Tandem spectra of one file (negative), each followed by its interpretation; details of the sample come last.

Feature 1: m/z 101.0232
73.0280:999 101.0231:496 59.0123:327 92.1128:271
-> Ion formula probably C4H5O3-. Observed at 6.9 min. Collision energy 30.
Fragment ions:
- 59.0123 = C2H3O2- (loss of C2H2O)
- 73.0280 = C3H5O2- (loss of CO)
- 101.0231 = C4H5O3- (precursor)

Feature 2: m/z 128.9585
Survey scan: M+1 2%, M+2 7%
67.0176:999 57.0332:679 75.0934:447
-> Ion formula probably C3HN2S2-. Much of the strong signal is not assigned to this ion. Observed at 7.1 min. Collision energy 30.

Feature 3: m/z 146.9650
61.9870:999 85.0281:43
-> Reads as inorganic or metal-containing ion. Observed at 7.2 min. Collision energy 30.

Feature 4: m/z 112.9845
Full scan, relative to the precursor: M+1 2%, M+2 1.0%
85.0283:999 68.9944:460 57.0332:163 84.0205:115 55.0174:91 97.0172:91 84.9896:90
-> Losses from the precursor: CO2 to 68.9944. Observed at 7.3 min. Collision energy 30.

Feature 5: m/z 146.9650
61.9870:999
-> Reads as inorganic or metal-containing ion. A better scan would help confirm this. Observed at 7.2 min. Collision energy 30.

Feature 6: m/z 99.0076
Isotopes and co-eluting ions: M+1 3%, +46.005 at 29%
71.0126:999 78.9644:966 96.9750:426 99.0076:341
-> Ion formula C4H3O3-; adduct and structure open. Observed at 7.3 min. Collision energy 30.

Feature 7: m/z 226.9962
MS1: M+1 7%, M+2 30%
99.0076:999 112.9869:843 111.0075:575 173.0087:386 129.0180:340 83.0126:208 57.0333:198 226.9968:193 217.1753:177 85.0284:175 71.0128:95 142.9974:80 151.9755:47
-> C6H8ClO7-; most likely C6H9ClO7 as [M-H]-. No structure assigned. Observed at 7.2 min. Collision energy 30.
Fragment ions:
- 57.0333 = C3H5O- (loss of C3H3ClO6)
- 71.0128 = C3H3O2- (loss of C3H5ClO5)
- 83.0126 = C4H3O2- (loss of C2H5ClO5)
- 85.0284 = C4H5O2- (loss of C2H3ClO5)
- 99.0076 = C4H3O3- (loss of C2H5ClO4)
- 111.0075 = C5H3O3- (loss of CH5ClO4)
- 112.9869 = C4HO4- (loss of C2H7ClO3)
- 129.0180 = C5H5O4- (loss of CH3ClO3)
- 142.9974 = C5H3O5- (loss of CH5ClO2)
- 173.0087 = C6H5O6- (loss of H3ClO)
- 226.9968 = C6H8ClO7- (precursor)
Ranked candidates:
- O=C1OC(C(O)CO)C2(O)OC12O as [M+Cl]- (8%)
- 5-[(1S)-1,2-dihydroxyethyl]-4-hydroperoxyoxolane-2,3-dione, O=C1OC(C(O)CO)C(OO)C1=O as [M+Cl]- (7%)
- 5-[(1S)-1,2-dihydroxyethyl]-3,3-dihydroxyoxolane-2,4-dione, O=C1OC(C(O)CO)C(=O)C1(O)O as [M+Cl]- (6%)
- O=C(O)C(O)C(O)C(Cl)C(O)C(=O)O as [M-H]- (in silico) (4%)
- something else (75%)

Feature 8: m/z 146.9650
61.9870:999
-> Reads as inorganic or metal-containing ion. A better scan would help confirm this. Observed at 7.3 min. Collision energy 30.

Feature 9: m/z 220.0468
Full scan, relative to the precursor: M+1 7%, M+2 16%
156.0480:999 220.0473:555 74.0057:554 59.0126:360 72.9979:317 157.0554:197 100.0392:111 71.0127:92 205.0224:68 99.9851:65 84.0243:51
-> Formula candidates: C8H14NO2S2- (score 0.65, explains 95%). If right, neutral C8H15NO2S2, [M-H]-. Under C8H14NO2S2-: fragment formulas: 156.0480 C7H10NOS-, 100.0392 C4H6NO2-, 99.9851 C3H2NOS-, 74.0057 C2H4NS-, 71.0127 C3H3O2-, 59.0126 C2H3O2-. Observed at 7.0 min. Collision energy 30.

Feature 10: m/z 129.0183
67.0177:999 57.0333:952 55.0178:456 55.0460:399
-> Ion formula probably C5H5O4-. The spectrum may be mixed. Observed at 7.2 min. Collision energy 30.
Fragment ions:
- 55.0178 = C3H3O- (loss of C2H2O3)
- 57.0333 = C3H5O- (loss of C2O3)
- 67.0177 = C4H3O- (loss of CH2O3)

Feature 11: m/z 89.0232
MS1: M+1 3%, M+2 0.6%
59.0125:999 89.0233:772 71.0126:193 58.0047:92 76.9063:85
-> C3H5O3-; most likely C3H6O3 as [M-H]-. No structure assigned. Observed at 7.3 min. Collision energy 30.
Fragment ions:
- 59.0125 = C2H3O2- (loss of CH2O)
- 71.0126 = C3H3O2- (loss of H2O)
- 89.0233 = C3H5O3- (precursor)

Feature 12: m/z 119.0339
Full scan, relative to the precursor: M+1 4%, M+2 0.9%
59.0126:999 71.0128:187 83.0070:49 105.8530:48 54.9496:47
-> Possibly a dimer of the ion at 59.0126. Losses from the precursor: C2H4O2 to 59.0126. Low-mass fragments fit 71.0128 C3H3O2-, 59.0126 C2H3O2-. Observed at 7.1 min. Collision energy 30.

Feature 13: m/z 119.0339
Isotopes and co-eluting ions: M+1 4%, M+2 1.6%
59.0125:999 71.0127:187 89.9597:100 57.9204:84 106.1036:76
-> Possibly a dimer of the ion at 59.0125. Losses from the precursor: C2H4O2 to 59.0125. Low-mass fragments fit 71.0127 C3H3O2-, 59.0125 C2H3O2-. Observed at 7.2 min. Collision energy 30.

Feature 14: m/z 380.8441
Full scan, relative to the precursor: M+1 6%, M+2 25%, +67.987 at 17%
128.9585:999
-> Reads as inorganic or metal-containing ion. Observed at 7.1 min. Collision energy 30.

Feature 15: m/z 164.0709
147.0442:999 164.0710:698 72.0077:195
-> C9H10NO2-; most likely C9H11NO2 as [M-H]-. No structure assigned. Observed at 6.9 min. Collision energy 30.
Fragment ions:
- 72.0077 = C2H2NO2- (loss of C7H8)
- 147.0442 = C9H7O2- (loss of NH3)
- 164.0710 = C9H10NO2- (precursor)
Ranked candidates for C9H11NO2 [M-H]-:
- Phenylalanine, NC(Cc1ccccc1)C(=O)O (32%)
- something else (68%)

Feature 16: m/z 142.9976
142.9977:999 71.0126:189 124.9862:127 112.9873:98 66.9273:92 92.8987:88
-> Ion formula probably C5H3O5-. A better scan would help confirm this. Observed at 6.9 min. Collision energy 30.
Fragment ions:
- 71.0126 = C3H3O2- (loss of C2O3)
- 112.9873 = C4HO4- (loss of CH2O)
- 142.9977 = C5H3O5- (precursor)

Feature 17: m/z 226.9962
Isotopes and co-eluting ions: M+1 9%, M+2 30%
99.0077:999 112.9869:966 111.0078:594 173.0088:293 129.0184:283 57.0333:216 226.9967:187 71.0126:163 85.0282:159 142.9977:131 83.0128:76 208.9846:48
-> C6H8ClO7-; most likely C6H9ClO7 as [M-H]-. No structure assigned. Observed at 7.3 min. Collision energy 30.
Fragment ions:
- 57.0333 = C3H5O- (loss of C3H3ClO6)
- 71.0126 = C3H3O2- (loss of C3H5ClO5)
- 83.0128 = C4H3O2- (loss of C2H5ClO5)
- 85.0282 = C4H5O2- (loss of C2H3ClO5)
- 99.0077 = C4H3O3- (loss of C2H5ClO4)
- 111.0078 = C5H3O3- (loss of CH5ClO4)
- 112.9869 = C4HO4- (loss of C2H7ClO3)
- 129.0184 = C5H5O4- (loss of CH3ClO3)
- 142.9977 = C5H3O5- (loss of CH5ClO2)
- 208.9846 = C6H6ClO6- (loss of H2O)
- 226.9967 = C6H8ClO7- (precursor)
Ranked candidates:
- O=C1OC(C(O)CO)C2(O)OC12O as [M+Cl]- (8%)
- 5-[(1S)-1,2-dihydroxyethyl]-4-hydroperoxyoxolane-2,3-dione, O=C1OC(C(O)CO)C(OO)C1=O as [M+Cl]- (7%)
- 5-[(1S)-1,2-dihydroxyethyl]-3,3-dihydroxyoxolane-2,4-dione, O=C1OC(C(O)CO)C(=O)C1(O)O as [M+Cl]- (6%)
- O=C(O)C(O)C(O)C(Cl)C(O)C(=O)O as [M-H]- (in silico) (4%)
- something else (75%)

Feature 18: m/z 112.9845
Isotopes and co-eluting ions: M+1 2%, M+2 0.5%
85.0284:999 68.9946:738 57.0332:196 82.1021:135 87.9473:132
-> Losses from the precursor: CO2 to 68.9946. Observed at 7.3 min. Collision energy 30.

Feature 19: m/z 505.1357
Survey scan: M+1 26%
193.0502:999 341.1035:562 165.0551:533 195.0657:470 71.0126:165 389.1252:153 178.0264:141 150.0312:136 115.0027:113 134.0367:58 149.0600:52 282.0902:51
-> Ion formula C24H25O12-; adduct and structure open. Observed at 6.9 min. Collision energy 30.

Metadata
Organism or sample type: Arabidopsis thaliana
Instrument: Thermo Q Exactive HF hybrid Orbitrap
Preparation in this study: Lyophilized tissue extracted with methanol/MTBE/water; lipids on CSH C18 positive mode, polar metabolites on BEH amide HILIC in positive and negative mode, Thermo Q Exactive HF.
Sample metadata: method: HILIC amide, negative mode; material: plant tissue
Project: Arabidopsis Nit1 knockout metabolomics
